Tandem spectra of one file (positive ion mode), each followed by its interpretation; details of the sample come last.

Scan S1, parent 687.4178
strong (>30%): 229.1422 [C12H21O4+] 669.4050 [C32H61O14+ (H2O lost)]
medium (5-30%): 687.4133 [C32H63O15+ (precursor)] 199.1296 221.1366 [C10H21O5+] 496.2258 317.2013 625.3790 [C30H57O13+ (C2H6O2 lost)] 441.1583 592.2117 298.1191 431.0999 405.2513 563.3631 230.1449 323.2310 394.2010 173.0995 506.2080 547.2582 [C22H43O15+ (C10H20 lost)] 567.5312 234.1390 493.3014 [C24H45O10+ (C8H18O5 lost)] 684.2808 139.1093 [C9H15O+] 177.1138 197.1541 [C12H21O2+] 204.1760
Interpretation: Tentative composition C32H63O15+. This ion alone may not settle the call. (p = 0.57). Eluted at 4.2 min.

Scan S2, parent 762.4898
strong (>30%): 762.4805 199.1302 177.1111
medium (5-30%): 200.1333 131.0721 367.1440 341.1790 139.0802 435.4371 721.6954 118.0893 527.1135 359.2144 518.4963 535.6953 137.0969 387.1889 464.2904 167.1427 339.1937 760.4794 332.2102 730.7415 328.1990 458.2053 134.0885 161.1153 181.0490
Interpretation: By mass alone: 137.0969 C9H13O+. Formula: undetermined. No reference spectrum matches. Eluted at 4.3 min.

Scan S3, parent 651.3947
strong (>30%): 649.4147 171.1375 [C10H19O2+] 153.1257 [C10H17O+] 293.1217 [C12H21O8+] 189.1475 [C10H21O3+] 359.2785 [C20H39O5+]
medium (5-30%): 147.0632 [C6H11O4+] 85.0270 [C4H5O2+] 135.1153 [C10H15+] 275.1112 [C12H19O7+] 129.0520 341.2674 [C20H37O4+] 239.0911 [C12H15O5+] 360.2868 172.1453 257.0984 [C12H17O6+] 342.2720 171.0661 153.0538 [C8H9O3+] 201.0746 [C9H13O5+] 111.0429 [C6H7O2+] 83.0474 [C5H7O+] 276.1157
weak (<5%): 185.0802 [C9H13O4+] 648.8845 165.0885 [C10H13O2+] 177.1136 360.2553
Interpretation: Likely formula C32H58O13 ([M+H]+, ion C32H59O13+). (p = 0.96). Eluted at 5.9 min.
Structure candidates for C32H58O13 [M+H]+, most likely first: Rha-Rha-C10-C10, CCCCCCCC(CC(=O)O)OC(=O)CC(CCCCCCC)OC1OC(C)C(O)C(O)C1OC1OC(C)C(O)C(O)C1O 0.18; CCCCCCCC(CC(=O)O)OC(=O)CC(CCCCCCC)OC1OC(C)C(O)C(OC2OC(C)C(O)C(O)C2O)C1O 0.07; other 0.75

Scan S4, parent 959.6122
strong (>30%): 480.3075 339.2875 481.3116
medium (5-30%): 959.6041 [C46H93N2O14P2+ (precursor)] 340.2919 462.3061 957.5825 373.2750 308.2924 [C20H38NO+] 480.2321 133.0885 869.5577 955.5418 541.3222 925.5051 957.4066
weak (<5%): 502.2878 671.7453 154.9761 438.3451 534.2451 587.3465 898.4769 670.3196 121.0989 [C9H13+] 161.1354 216.0624 668.8303
Interpretation: Tentatively the lipid LPE 18:1 (C23H46NO7P, [2M+H]+). This ion alone may not settle the call. (p = 0.64). Eluted at 6.0 min.

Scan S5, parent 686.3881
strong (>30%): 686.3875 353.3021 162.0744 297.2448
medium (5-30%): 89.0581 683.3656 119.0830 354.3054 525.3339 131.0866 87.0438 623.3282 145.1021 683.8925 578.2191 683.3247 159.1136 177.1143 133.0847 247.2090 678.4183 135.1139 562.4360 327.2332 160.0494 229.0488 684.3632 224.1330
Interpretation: By mass alone: 89.0581 C4H9O2+, 87.0438 C4H7O2+. Possible markers: 89.0581 (polyethylene glycol unit). Formula: undetermined. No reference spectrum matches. Eluted at 6.0 min.

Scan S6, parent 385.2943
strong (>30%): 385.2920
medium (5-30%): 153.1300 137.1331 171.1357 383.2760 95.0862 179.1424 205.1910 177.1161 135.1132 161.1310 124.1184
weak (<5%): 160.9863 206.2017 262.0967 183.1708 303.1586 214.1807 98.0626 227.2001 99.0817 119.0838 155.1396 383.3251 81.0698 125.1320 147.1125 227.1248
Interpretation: Tentative composition C22H41O5+. A better scan would help confirm this. Eluted at 6.6 min.

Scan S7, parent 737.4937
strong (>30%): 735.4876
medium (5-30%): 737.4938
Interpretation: Tentative composition C36H74NaO13+. This ion alone may not settle the call. Eluted at 6.8 min.

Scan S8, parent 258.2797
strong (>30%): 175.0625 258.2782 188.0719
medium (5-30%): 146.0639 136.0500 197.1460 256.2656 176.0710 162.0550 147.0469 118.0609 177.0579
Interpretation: Tentative composition C16H36NO+. A better scan would help confirm this. Much of the strong signal is not assigned to this ion. Eluted at 8.4 min.

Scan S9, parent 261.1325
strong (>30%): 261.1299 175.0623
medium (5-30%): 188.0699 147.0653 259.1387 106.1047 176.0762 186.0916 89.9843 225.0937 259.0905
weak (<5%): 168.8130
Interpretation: Ranked ion formulas (unconfirmed): C13H17N4O2+, score 0.10. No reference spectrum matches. Eluted at 9.8 min.

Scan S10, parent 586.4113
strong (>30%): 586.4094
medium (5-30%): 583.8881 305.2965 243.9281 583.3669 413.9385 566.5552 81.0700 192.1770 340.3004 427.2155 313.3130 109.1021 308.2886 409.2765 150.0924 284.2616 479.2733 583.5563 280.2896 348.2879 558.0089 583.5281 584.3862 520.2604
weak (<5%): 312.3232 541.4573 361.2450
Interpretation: By mass alone: 109.1021 C8H13+, 81.0700 C6H9+. Formula: undetermined. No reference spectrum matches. Eluted at 10.0 min.

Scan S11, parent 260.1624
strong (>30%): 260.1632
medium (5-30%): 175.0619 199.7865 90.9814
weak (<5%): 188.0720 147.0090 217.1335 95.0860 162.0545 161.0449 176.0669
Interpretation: Likely formula C16H21NO2 ([M+H]+, ion C16H22NO2+). Eluted at 10.5 min.

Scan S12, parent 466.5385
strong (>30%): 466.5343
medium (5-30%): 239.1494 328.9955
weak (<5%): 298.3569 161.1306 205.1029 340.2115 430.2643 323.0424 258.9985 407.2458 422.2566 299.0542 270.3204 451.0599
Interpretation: Tentative composition C32H68N+. A better scan would help confirm this. Eluted at 10.5 min.

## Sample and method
Organism: Homo sapiens
Mass spectrometer: maXis
Preparation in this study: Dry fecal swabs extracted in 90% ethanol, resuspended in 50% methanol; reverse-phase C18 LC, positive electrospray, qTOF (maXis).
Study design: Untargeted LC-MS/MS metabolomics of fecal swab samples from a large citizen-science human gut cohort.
Clinical group: unhealthy (not otherwise specified)
Extract: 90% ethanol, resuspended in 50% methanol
Material: feces
Data set: AmericanGut3K dataset
Keywords: Fecal
Accession: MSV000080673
